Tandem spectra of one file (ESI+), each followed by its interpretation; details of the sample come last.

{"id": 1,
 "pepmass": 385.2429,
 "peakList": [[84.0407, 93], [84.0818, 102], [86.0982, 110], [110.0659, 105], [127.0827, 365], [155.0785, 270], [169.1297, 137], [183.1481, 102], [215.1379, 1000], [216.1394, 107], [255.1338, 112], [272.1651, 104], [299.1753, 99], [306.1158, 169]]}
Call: Ion C18H33N4O5+, likely [M+H]+ of C18H32N4O5; structure open. A better scan would help confirm this. Estimated probability 0.71. tR 3.1 min.

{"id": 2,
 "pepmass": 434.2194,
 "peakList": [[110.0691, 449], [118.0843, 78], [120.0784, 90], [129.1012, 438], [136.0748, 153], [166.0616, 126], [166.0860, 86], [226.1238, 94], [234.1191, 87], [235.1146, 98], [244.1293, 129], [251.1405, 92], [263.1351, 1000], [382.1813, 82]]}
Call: Small ions: 118.0843 C5H12NO2+. tR 3.4 min.

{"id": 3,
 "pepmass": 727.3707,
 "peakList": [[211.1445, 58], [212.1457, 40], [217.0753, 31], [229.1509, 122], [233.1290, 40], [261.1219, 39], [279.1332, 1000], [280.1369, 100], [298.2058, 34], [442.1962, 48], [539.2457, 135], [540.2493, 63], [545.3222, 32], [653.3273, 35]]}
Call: No confident match or formula. tR 4.4 min.

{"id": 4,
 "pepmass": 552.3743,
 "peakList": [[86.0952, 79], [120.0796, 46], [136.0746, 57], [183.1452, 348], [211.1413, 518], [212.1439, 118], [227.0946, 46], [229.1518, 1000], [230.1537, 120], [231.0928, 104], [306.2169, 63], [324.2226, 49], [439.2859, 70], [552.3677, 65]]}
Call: Fragments: 439.2859 C22H39N4O5+, 306.2169 C17H28N3O2+, 231.0928 C9H15N2O5+, 229.1518 C11H21N2O3+, 211.1413 C11H19N2O2+, 86.0952 C5H12N+. Ion C28H50N5O6+, likely [M+H]+ of C28H49N5O6; structure open. Estimated probability 0.77. tR 4.2 min.
Structure candidates for C28H49N5O6 [M+H]+, most likely first: CC(C)CC(N)C(=O)N1CCCC1C(=O)NC(CC(C)C)C(=O)N1CCCC1C(=O)NC(CC(C)C)C(=O)O: 15% | CCC(C)C(N)C(=O)N1CCCC1C(=O)NC(C(=O)N1CCCC1C(=O)NC(C(=O)O)C(C)CC)C(C)CC (in silico): 3% | other: 82%

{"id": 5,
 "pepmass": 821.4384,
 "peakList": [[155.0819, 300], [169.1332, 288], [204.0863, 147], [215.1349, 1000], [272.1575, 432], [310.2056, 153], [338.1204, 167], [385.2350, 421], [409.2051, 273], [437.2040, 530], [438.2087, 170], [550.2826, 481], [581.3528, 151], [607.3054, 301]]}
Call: Ion C38H61N8O12+, likely [M+H]+ of C38H60N8O12; structure open. A better scan would help confirm this. Estimated probability 0.83. tR 3.9 min.
Structure candidates for C38H60N8O12 [M+H]+, most likely first: CC(C)CC(NC(=O)C(NC(=O)C1CCCN1C(=O)C(CCC(=O)O)NC(=O)C1CCC(=O)N1)C(C)C)C(=O)NCC(=O)N1CCCC1C(=O)NC(C(=O)O)C(C)C (in silico): 16% | other: 84%

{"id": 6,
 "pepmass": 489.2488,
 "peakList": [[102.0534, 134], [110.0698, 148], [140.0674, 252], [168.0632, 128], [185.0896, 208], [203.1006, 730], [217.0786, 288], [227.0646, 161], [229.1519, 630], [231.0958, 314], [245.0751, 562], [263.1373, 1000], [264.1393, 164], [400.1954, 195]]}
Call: Small ions: 102.0534 C4H8NO2+. tR 3.5 min.

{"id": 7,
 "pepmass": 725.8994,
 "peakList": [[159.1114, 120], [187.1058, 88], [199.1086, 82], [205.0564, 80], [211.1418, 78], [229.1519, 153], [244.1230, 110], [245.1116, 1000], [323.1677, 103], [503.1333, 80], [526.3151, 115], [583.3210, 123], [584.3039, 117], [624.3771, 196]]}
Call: No annotation. tR 4.4 min.

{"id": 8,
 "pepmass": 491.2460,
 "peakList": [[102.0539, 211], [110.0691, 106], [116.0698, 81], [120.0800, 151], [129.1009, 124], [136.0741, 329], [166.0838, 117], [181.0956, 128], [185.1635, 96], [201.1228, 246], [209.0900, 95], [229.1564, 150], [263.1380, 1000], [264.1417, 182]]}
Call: Fragment formulas: 201.1228 C9H17N2O3+, 136.0741 C8H10NO+, 102.0539 C4H8NO2+. Ion C24H35N4O7+, likely [M+H]+ of C24H34N4O7; structure open. Estimated probability 0.82. tR 3.5 min.
Structure candidates for C24H34N4O7 [M+H]+, most likely first: CC(C)C(NC(=O)C(N)CCC(=O)O)C(=O)N1CCCC1C(=O)NC(Cc1ccccc1)C(=O)O (in silico): 11% | CCC(C)C(NC(=O)C(N)CC(=O)O)C(=O)N1CCCC1C(=O)NC(Cc1ccccc1)C(=O)O: 10% | other: 79%

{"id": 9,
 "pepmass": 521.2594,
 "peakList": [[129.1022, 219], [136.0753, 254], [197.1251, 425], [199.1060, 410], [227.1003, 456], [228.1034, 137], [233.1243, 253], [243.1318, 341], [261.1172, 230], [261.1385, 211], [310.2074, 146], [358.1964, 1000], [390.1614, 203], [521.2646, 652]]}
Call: Not annotated. tR 3.6 min.

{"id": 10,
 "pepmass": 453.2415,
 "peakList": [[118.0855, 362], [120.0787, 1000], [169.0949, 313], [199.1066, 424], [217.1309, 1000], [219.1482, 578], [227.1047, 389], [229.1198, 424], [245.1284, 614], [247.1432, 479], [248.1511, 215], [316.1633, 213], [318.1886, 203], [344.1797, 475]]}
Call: Small ions: 118.0855 C5H12NO2+. tR 4.3 min.

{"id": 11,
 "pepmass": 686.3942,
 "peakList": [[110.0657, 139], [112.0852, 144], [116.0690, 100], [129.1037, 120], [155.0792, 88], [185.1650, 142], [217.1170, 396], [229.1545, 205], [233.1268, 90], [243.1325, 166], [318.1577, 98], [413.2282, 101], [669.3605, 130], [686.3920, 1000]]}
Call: Losses from the precursor: NH3 to 669.3605. Small ions: 116.0690 C5H10NO2+. tR 3.7 min.

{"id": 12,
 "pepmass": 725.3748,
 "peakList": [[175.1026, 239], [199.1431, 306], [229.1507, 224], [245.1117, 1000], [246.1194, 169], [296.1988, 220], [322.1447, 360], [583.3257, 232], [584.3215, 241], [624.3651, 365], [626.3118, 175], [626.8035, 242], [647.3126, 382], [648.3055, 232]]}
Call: No confident match or formula. tR 4.3 min.

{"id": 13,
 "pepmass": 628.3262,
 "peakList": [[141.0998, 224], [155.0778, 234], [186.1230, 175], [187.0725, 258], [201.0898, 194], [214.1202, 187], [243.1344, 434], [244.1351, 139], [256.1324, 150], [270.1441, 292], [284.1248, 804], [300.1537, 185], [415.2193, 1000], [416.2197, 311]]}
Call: Ion C27H46N7O10+, likely [M+H]+ of C27H45N7O10; structure open. A better scan would help confirm this. Estimated probability 0.92. tR 3.2 min.

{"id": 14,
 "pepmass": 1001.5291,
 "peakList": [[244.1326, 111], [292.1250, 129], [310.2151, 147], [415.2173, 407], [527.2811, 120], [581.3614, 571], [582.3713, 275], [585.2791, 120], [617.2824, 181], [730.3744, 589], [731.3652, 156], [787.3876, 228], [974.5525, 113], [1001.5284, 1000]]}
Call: Ion C47H73N10O14+, likely [M+H]+ of C47H72N10O14; structure open. A better scan would help confirm this. Estimated probability 0.75. tR 3.8 min.
Structure candidates for C47H72N10O14 [M+H]+, most likely first: CC(C)CC(NC(=O)C(NC(=O)C1CCCN1C(=O)C(CCC(=O)O)NC(=O)C(CCC(N)=O)NC(=O)C(N)Cc1ccc(O)cc1)C(C)C)C(=O)NCC(=O)N1CCCC1C(=O)NC(C(=O)O)C(C)C: 31% | other: 69%

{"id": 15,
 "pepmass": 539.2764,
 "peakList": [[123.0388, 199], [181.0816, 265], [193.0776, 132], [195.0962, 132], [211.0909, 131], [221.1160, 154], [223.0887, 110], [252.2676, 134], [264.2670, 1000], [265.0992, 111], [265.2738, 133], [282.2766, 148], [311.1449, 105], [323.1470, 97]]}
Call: Candidate ion formulas, none certain: C27H43N2O7S+, score 0.16. tR 12.5 min.

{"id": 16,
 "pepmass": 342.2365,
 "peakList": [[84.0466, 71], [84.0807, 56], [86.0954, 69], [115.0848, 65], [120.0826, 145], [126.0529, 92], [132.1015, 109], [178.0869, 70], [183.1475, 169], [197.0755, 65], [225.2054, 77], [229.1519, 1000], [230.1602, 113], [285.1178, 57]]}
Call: Fragments: 229.1519 C11H21N2O3+, 183.1475 C10H19N2O+. Likely diprotin A, CCC(C)C(N)C(=O)N1CCCC1C(=O)NC(C(=O)O)C(C)CC or a close isomer (C17H31N3O4, [M+H]+). Estimated probability 0.89. tR 3.5 min.
Structure candidates for C17H31N3O4 [M+H]+, most likely first: diprotin A, CCC(C)C(N)C(=O)N1CCCC1C(=O)NC(C(=O)O)C(C)CC: 26% | Leu-Pro-Ile, CCC(C)C(NC(=O)C1CCCN1C(=O)C(N)CC(C)C)C(=O)O: 3% | Ile-Pro-Leu, CCC(C)C(N)C(=O)N1CCCC1C(=O)NC(CC(C)C)C(=O)O: 3% | other: 68%

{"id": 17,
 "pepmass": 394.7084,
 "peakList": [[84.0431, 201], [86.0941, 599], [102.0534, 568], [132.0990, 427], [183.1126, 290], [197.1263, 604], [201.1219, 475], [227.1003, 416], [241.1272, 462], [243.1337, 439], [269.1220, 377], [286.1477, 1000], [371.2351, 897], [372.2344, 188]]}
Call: Small ions: 102.0534 C4H8NO2+, 86.0941 C5H12N+. tR 3.2 min.

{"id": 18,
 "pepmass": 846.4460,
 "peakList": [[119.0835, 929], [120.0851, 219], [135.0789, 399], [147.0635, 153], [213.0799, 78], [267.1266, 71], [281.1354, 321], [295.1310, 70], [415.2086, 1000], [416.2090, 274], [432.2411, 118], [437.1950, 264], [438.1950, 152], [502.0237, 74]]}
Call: Ion formula probably C48H64NO12+. Another ion of the same compound would help confirm this. Estimated probability 0.60. tR 6.1 min.

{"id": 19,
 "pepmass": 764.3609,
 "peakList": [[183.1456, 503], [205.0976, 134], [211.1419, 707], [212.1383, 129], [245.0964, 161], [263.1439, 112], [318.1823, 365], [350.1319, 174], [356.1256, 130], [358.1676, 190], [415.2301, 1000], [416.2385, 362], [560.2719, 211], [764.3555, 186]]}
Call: Peaks explained: 212.1383 C10H18N3O2+, 211.1419 C11H19N2O2+. Ion formula probably C35H54N7O10S+. Estimated probability 0.69. tR 3.8 min.
Structure candidates for C35H53N7O10S [M+H]+, most likely first: CC(C)CC(NC(=O)C1CCCN1C(=O)C(CCS(C)=O)NC(=O)C(NC(=O)C(N)C(C)O)C(C)O)C(=O)NC(Cc1c[nH]c2ccccc12)C(=O)O (in silico): 11% | CCC(C)C(NC(=O)C1CCCN1C(=O)C(CCS(C)=O)NC(=O)C(NC(=O)C(N)C(C)O)C(C)O)C(=O)NC(Cc1c[nH]c2ccccc12)C(=O)O (in silico): 4% | other: 85%

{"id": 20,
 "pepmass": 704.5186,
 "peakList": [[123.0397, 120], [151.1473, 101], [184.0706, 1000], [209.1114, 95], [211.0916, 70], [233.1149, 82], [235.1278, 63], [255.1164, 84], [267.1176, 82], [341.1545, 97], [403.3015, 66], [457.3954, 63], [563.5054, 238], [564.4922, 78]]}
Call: Fragment formulas: 563.5054 C33H72O4P+, 184.0706 C5H15NO4P+, 151.1473 C11H19+. Ion formula probably C38H75NO8P+. Class: Glycerophospholipids. Estimated probability 0.76. tR 9.4 min.

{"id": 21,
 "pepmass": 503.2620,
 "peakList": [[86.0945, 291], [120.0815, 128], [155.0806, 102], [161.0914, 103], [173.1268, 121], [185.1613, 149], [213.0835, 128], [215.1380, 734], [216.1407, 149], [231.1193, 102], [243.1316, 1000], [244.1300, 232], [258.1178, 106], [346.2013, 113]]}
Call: Small ions: 86.0945 C5H12N+. tR 3.4 min.

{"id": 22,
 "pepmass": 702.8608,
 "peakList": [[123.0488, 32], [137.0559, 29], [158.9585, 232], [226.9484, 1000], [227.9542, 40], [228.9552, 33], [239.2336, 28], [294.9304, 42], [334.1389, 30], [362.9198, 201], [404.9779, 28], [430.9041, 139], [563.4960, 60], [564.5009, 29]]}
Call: Reads as salt cluster ion (C7H14O21P2Na9+). A better scan would help confirm this. Estimated probability 0.57. tR 13.2 min.

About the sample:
Species: Mus musculus
MS platform: maXis
Preparation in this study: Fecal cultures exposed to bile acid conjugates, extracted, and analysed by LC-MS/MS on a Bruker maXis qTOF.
Run details: dose: 5 uM; material: fecal culture; method: LC-MS maXis; treatment: Tyr-conjugated bile acid
Dataset: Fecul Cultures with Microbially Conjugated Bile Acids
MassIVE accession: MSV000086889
